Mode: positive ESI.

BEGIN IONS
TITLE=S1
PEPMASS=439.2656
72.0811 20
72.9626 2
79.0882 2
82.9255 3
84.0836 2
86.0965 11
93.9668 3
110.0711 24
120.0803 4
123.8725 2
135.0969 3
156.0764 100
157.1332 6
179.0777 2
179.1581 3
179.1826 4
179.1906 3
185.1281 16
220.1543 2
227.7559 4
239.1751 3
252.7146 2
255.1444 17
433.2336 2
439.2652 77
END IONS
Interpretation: Best ion formula, uncertain: C20H35N6O5+. Eluted at 335 s.
Annotated peaks: 72.0811: C4H10N+ | 86.0965: C5H12N+ | 110.0711: C5H8N3+ | 156.0764: C6H10N3O2+ | 157.1332: C8H17N2O+ | 185.1281: C9H17N2O2+ | 255.1444: C11H19N4O3+ | 439.2652: precursor
Structure candidates for C20H34N6O5 [M+H]+, most likely first: CCC(C)C(NC(=O)C(C)N)C(=O)NC(C(=O)NC(Cc1cnc[nH]1)C(=O)O)C(C)C (in silico) (0.04) | CCC(C)C(N)C(=O)NC(C)C(=O)NC(C(=O)NC(Cc1cnc[nH]1)C(=O)O)C(C)C (in silico) (0.03) | CC(C)CC(N)C(=O)NC(C)C(=O)NC(C(=O)NC(Cc1cnc[nH]1)C(=O)O)C(C)C (in silico) (0.03) | none of these (0.90)

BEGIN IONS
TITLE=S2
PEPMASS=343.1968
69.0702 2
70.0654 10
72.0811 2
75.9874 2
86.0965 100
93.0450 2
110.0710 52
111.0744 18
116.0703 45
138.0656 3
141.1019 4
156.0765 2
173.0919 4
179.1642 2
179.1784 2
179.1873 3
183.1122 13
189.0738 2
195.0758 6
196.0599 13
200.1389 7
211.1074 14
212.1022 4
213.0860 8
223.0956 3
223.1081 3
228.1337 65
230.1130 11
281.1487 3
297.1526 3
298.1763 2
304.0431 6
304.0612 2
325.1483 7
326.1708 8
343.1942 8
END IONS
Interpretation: Tentatively Leu-Asn-Pro, CC(C)CC(N)C(=O)NC(CC(N)=O)C(=O)N1CCCC1C(=O)O or a related isomer (C15H26N4O5, [M+H]+). Eluted at 341 s.
Annotated peaks: 70.0654: C4H8N+ | 86.0965: C5H12N+ | 110.0710: C5H8N3+ | 116.0703: C5H10NO2+ | 183.1122: C9H15N2O2+ | 195.0758: C9H11N2O3+ | 196.0599: C9H10NO4+ | 200.1389: C9H18N3O2+ | 211.1074: C10H15N2O3+ | 212.1022: C9H14N3O3+ | 213.0860: C9H13N2O4+ | 228.1337: C10H18N3O3+ | 230.1130: C9H16N3O4+ | 326.1708: C15H24N3O5+ loss of NH3 | 343.1942: precursor
Structure candidates for C15H26N4O5 [M+H]+, most likely first: Leu-Asn-Pro, CC(C)CC(N)C(=O)NC(CC(N)=O)C(=O)N1CCCC1C(=O)O (0.50) | Ile-Asn-Pro, CCC(C)C(N)C(=O)NC(CC(N)=O)C(=O)N1CCCC1C(=O)O (0.08) | none of these (0.42)

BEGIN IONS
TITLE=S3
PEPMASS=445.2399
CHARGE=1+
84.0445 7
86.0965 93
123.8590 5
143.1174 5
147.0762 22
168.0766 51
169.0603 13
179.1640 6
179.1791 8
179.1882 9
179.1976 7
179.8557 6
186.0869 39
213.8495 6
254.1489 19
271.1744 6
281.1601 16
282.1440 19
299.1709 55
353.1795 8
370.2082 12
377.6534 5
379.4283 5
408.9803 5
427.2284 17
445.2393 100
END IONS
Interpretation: Best ion formula, uncertain: C18H33N6O7+. Eluted at 337 s.
Annotated peaks: 84.0445: C4H6NO+ | 86.0965: C5H12N+ | 143.1174: C7H15N2O+ | 147.0762: C5H11N2O3+ | 168.0766: C7H10N3O2+ | 169.0603: C7H9N2O3+ | 179.1791: C13H23+ | 186.0869: C7H12N3O3+ | 254.1489: C12H20N3O3+ | 281.1601: C13H21N4O3+ | 282.1440: C13H20N3O4+ | 299.1709: C13H23N4O4+ | 370.2082: C16H28N5O5+ loss of C2H5NO2 | 427.2284: C18H31N6O6+ loss of H2O | 445.2393: precursor
Structure candidates for C18H32N6O7 [M+H]+, most likely first: CCC(C)C(NC(=O)CN)C(=O)NC(C)C(=O)NCC(=O)NC(CCC(N)=O)C(=O)O (0.06) | CCC(C)C(NC(=O)C(CCC(N)=O)NC(=O)CN)C(=O)NC(CCC(N)=O)C(=O)O (in silico) (0.04) | none of these (0.90)

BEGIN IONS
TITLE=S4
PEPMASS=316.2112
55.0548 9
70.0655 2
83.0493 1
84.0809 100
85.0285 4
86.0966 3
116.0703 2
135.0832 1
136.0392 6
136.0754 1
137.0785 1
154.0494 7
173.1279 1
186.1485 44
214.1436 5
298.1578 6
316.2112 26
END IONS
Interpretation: Best ion formula, uncertain: C16H30NO5+. Eluted at 347 s.
Annotated peaks: 55.0548: C4H7+ | 84.0809: C5H10N+ | 136.0392: C7H6NO2+ | 154.0494: C7H8NO3+ | 186.1485: C10H20NO2+ | 214.1436: C11H20NO3+ | 316.2112: precursor

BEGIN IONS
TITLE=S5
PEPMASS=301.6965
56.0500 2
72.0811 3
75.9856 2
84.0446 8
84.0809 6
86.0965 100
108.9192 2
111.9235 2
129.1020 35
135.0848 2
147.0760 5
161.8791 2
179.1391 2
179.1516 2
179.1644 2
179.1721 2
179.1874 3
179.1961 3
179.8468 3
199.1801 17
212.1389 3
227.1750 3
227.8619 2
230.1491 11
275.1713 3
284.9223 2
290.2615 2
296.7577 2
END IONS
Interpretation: Fragments with one fitting formula: 86.0965 C5H12N+, 84.0809 C5H10N+, 84.0446 C4H6NO+. Possible markers: 86.0965 (leucine or isoleucine immonium). Formula: undetermined. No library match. Eluted at 342 s.

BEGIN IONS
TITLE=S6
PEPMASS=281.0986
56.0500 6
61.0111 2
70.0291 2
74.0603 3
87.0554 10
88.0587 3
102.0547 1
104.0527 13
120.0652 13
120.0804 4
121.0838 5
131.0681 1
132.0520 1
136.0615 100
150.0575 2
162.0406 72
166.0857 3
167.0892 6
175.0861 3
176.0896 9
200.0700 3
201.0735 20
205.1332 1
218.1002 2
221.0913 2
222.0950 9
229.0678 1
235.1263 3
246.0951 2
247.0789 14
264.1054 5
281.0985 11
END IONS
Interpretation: Tentatively 3-hydroxy-2-(7H-purin-6-ylcarbamoylamino)butanoic acid, CC(O)C(NC(=O)Nc1ncnc2nc[nH]c12)C(=O)O (C10H12N6O4, [M+H]+). Eluted at 342 s.
Annotated peaks: 56.0500: C3H6N+ | 87.0554: C3H7N2O+ | 120.0652: C4H10NO3+ | 136.0615: C5H6N5+ | 162.0406: C6H4N5O+ | 281.0985: precursor
Structure candidates for C10H12N6O4 [M+H]+, most likely first: 3-hydroxy-2-(7H-purin-6-ylcarbamoylamino)butanoic acid, CC(O)C(NC(=O)Nc1ncnc2nc[nH]c12)C(=O)O (0.62) | none of these (0.38)

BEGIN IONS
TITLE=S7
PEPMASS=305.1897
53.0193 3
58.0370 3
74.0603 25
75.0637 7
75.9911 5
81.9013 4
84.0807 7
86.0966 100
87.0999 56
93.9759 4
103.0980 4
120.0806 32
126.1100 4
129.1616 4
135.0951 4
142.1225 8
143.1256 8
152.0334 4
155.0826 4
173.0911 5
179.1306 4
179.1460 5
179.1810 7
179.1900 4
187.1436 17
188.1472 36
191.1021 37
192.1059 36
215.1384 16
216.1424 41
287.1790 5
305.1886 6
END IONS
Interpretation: Tentatively Ile-Thr-Ala, CCC(C)C(N)C(=O)NC(C(=O)NC(C)C(=O)O)C(C)O or a related isomer (C13H25N3O5, [M+H]+). The selected precursor is its M+1 isotope peak. Eluted at 334 s.

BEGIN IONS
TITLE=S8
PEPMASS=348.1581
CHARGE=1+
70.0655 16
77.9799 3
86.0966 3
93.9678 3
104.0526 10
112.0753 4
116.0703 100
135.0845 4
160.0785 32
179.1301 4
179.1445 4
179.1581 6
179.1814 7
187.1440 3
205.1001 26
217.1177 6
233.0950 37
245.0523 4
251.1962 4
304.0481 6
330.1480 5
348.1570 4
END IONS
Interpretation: Tentatively Met-Thr-Pro, CSCCC(N)C(=O)NC(C(=O)N1CCCC1C(=O)O)C(C)O or a related isomer (C14H25N3O5S, [M+H]+). Eluted at 343 s.
Annotated peaks: 70.0655: C4H8N+ | 104.0526: C4H10NS+ | 116.0703: C5H10NO2+ | 160.0785: C7H14NOS+ | 205.1001: C8H17N2O2S+ | 217.1177: C9H17N2O4+ | 233.0950: C9H17N2O3S+ | 330.1480: C14H24N3O4S+ loss of H2O | 348.1570: precursor
Structure candidates for C14H25N3O5S [M+H]+, most likely first: Met-Thr-Pro, CSCCC(N)C(=O)NC(C(=O)N1CCCC1C(=O)O)C(C)O (0.55) | none of these (0.45)

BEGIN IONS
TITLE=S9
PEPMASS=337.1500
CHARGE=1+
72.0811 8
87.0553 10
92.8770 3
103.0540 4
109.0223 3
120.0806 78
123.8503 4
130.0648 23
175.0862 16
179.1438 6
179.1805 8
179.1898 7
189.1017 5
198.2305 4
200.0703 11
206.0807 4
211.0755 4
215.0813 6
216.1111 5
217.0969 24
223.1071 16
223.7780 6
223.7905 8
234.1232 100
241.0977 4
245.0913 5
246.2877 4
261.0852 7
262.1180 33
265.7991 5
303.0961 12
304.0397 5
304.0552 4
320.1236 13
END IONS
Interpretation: Tentatively Asn-Phe-Gly, NC(=O)CC(N)C(=O)NC(Cc1ccccc1)C(=O)NCC(=O)O or a related isomer (C15H20N4O5, [M+H]+). Eluted at 345 s.
Annotated peaks: 72.0811: C4H10N+ | 87.0553: C3H7N2O+ | 120.0806: C8H10N+ | 130.0648: C9H8N+ | 175.0862: C10H11N2O+ | 189.1017: C11H13N2O+ | 200.0703: C12H10NO2+ | 206.0807: C11H12NO3+ | 215.0813: C12H11N2O2+ | 217.0969: C12H13N2O2+ | 223.1071: C11H15N2O3+ | 234.1232: C12H16N3O2+ | 245.0913: C13H13N2O3+ loss of C2H8N2O2 | 262.1180: C13H16N3O3+ loss of C2H5NO2 | 320.1236: C15H18N3O5+ loss of NH3
Structure candidates for C15H20N4O5 [M+H]+, most likely first: Asn-Phe-Gly, NC(=O)CC(N)C(=O)NC(Cc1ccccc1)C(=O)NCC(=O)O (0.65) | none of these (0.35)

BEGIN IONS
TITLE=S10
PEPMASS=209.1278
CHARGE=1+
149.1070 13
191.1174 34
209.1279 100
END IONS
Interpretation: Ion formula C11H17N2O2+; adduct and structure open. Eluted at 339 s.
Annotated peaks: 149.1070: C9H13N2+ loss of C2H4O2 | 191.1174: C11H15N2O+ loss of H2O | 209.1279: precursor

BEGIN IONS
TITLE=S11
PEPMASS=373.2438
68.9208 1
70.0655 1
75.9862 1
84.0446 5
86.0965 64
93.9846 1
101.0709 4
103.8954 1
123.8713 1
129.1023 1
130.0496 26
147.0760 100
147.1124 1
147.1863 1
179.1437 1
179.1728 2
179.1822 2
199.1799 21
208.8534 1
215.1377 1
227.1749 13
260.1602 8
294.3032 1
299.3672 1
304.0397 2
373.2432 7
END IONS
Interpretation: Tentatively Ile-Ile-Gln, CCC(C)C(N)C(=O)NC(C(=O)NC(CCC(N)=O)C(=O)O)C(C)CC or a related isomer (C17H32N4O5, [M+H]+). Eluted at 342 s.
Annotated peaks: 84.0446: C4H6NO+ | 86.0965: C5H12N+ | 101.0709: C4H9N2O+ | 130.0496: C5H8NO3+ | 147.0760: C5H11N2O3+ | 199.1799: C11H23N2O+ | 227.1749: C12H23N2O2+ | 260.1602: C11H22N3O4+ | 373.2432: precursor
Structure candidates for C17H32N4O5 [M+H]+, most likely first: Leu-Leu-Gln, CC(C)CC(N)C(=O)NC(CC(C)C)C(=O)NC(CCC(N)=O)C(=O)O (0.12) | Ile-Ile-Gln, CCC(C)C(N)C(=O)NC(C(=O)NC(CCC(N)=O)C(=O)O)C(C)CC (0.09) | Leu-Ile-Gln, CCC(C)C(NC(=O)C(N)CC(C)C)C(=O)NC(CCC(N)=O)C(=O)O (0.08) | Ile-Leu-Gln, CCC(C)C(N)C(=O)NC(CC(C)C)C(=O)NC(CCC(N)=O)C(=O)O (0.07) | none of these (0.64)

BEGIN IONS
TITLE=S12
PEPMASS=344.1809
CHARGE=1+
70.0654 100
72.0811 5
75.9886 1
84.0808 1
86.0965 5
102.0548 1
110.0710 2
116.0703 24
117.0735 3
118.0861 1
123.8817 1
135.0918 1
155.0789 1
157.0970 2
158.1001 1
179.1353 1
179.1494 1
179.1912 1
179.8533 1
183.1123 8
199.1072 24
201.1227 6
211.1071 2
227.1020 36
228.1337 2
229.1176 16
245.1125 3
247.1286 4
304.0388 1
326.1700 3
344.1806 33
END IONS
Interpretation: [M+H]+ of C15H25N3O6; probably Pro-Glu-Val, CC(C)C(NC(=O)C(CCC(=O)O)NC(=O)C1CCCN1)C(=O)O or a near isomer. Eluted at 344 s.
Annotated peaks: 70.0654: C4H8N+ | 72.0811: C4H10N+ | 86.0965: C5H12N+ | 116.0703: C5H10NO2+ | 183.1123: C9H15N2O2+ | 199.1072: C9H15N2O3+ | 201.1227: C9H17N2O3+ | 227.1020: C10H15N2O4+ | 229.1176: C10H17N2O4+ | 247.1286: C10H19N2O5+ loss of C5H7NO | 344.1806: precursor
Structure candidates for C15H25N3O6 [M+H]+, most likely first: Pro-Glu-Val, CC(C)C(NC(=O)C(CCC(=O)O)NC(=O)C1CCCN1)C(=O)O (0.75) | none of these (0.25)

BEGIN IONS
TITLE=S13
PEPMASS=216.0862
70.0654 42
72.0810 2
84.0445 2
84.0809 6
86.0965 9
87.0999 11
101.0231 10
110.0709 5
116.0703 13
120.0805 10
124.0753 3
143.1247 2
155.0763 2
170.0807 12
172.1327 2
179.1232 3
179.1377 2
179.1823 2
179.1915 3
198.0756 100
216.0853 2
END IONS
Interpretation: Likely Succinyl-L-proline, O=C(O)CCC(=O)N1CCCC1C(=O)O (C9H13NO5, [M+H]+). Eluted at 333 s.
Annotated peaks: 70.0654: C4H8N+ pyrrolinium (proline/pyrrolidine immonium) | 84.0809: C5H10N+ | 86.0965: C5H12N+ | 101.0231: C4H5O3+ (piece *C(=O)CCC(=O)O) | 116.0703: C5H10NO2+ (piece *N1CCCC1C(=O)O) | 120.0805: C8H10N+ loss of CH4O5 | 170.0807: C8H12NO3+ loss of CH2O2 | 198.0756: C9H12NO4+ loss of H2O | 216.0853: precursor
Structure candidates for C9H13NO5 [M+H]+, most likely first: Succinyl-L-proline, O=C(O)CCC(=O)N1CCCC1C(=O)O (0.75) | none of these (0.25)

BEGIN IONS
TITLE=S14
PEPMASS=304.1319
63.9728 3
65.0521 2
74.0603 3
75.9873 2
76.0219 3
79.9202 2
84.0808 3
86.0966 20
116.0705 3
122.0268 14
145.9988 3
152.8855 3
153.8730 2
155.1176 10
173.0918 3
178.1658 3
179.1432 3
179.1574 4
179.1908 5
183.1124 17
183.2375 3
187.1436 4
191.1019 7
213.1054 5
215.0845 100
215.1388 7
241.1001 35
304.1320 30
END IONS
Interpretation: Likely formula C12H21N3O4S ([M+H]+, ion C12H22N3O4S+). Eluted at 336 s.
Annotated peaks: 86.0966: C5H12N+ | 122.0268: C3H8NO2S+ | 155.1176: C8H15N2O+ | 183.1124: C9H15N2O2+ | 187.1436: C9H19N2O2+ | 191.1019: C7H15N2O4+ | 213.1054: C10H17N2OS+ loss of C2H5NO3 | 215.0845: C9H15N2O2S+ loss of C3H7NO2 | 215.1388: C10H19N2O3+ loss of C2H3NOS | 241.1001: C11H17N2O2S+ loss of CH5NO2 | 304.1320: precursor
Structure candidates for C12H21N3O4S [M+H]+, most likely first: CC(C)CC1NC(=O)C(CSCC(N)C(=O)O)NC1=O (in silico) (0.11) | none of these (0.89)

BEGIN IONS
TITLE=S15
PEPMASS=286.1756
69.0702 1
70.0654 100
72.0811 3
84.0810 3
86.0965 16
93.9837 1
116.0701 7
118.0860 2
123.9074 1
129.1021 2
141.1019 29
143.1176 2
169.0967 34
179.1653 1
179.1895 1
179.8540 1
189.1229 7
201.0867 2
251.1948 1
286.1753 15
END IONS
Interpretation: Tentatively Ala-Pro-Val, CC(N)C(=O)N1CCCC1C(=O)NC(C(=O)O)C(C)C or a related isomer (C13H23N3O4, [M+H]+). Eluted at 333 s.
Annotated peaks: 70.0654: C4H8N+ | 86.0965: C5H12N+ | 116.0701: C5H10NO2+ | 141.1019: C7H13N2O+ | 169.0967: C8H13N2O2+ | 189.1229: C8H17N2O3+ loss of C5H7NO | 286.1753: precursor
Structure candidates for C13H23N3O4 [M+H]+, most likely first: Ala-Pro-Val, CC(N)C(=O)N1CCCC1C(=O)NC(C(=O)O)C(C)C (0.62) | none of these (0.38)

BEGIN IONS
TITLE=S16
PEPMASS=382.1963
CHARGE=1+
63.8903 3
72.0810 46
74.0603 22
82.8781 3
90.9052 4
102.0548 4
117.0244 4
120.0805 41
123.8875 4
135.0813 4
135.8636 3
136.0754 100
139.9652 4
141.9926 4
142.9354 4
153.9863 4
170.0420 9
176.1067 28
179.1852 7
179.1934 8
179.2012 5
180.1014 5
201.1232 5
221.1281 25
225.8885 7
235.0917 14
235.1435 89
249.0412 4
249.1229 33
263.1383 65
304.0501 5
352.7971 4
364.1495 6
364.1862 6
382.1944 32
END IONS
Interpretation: Likely formula C18H27N3O6 ([M+H]+, ion C18H28N3O6+). Eluted at 333 s.
Annotated peaks: 72.0810: C4H10N+ | 74.0603: C3H8NO+ | 102.0548: C4H8NO2+ | 120.0805: C8H10N+ | 136.0754: C8H10NO+ | 176.1067: C11H14NO+ | 180.1014: C10H14NO2+ | 201.1232: C9H17N2O3+ | 221.1281: C12H17N2O2+ | 235.0917: C8H15N2O6+ | 235.1435: C13H19N2O2+ | 249.1229: C13H17N2O3+ | 263.1383: C14H19N2O3+ | 364.1862: C18H26N3O5+ loss of H2O | 382.1944: precursor
Structure candidates for C18H27N3O6 [M+H]+, most likely first: Val-Tyr-Thr, CC(C)C(N)C(=O)NC(Cc1ccc(O)cc1)C(=O)NC(C(=O)O)C(C)O (0.30) | none of these (0.70)

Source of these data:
This injection: run type: pooled QC; method: positive ionization, MS/MS, C18 HPLC-HRMS
Dataset: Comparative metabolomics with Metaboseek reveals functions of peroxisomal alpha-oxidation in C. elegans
Keywords: metabolomics, C. elegans, alpha-oxidation, beta-oxidation, peroxisome, comparative
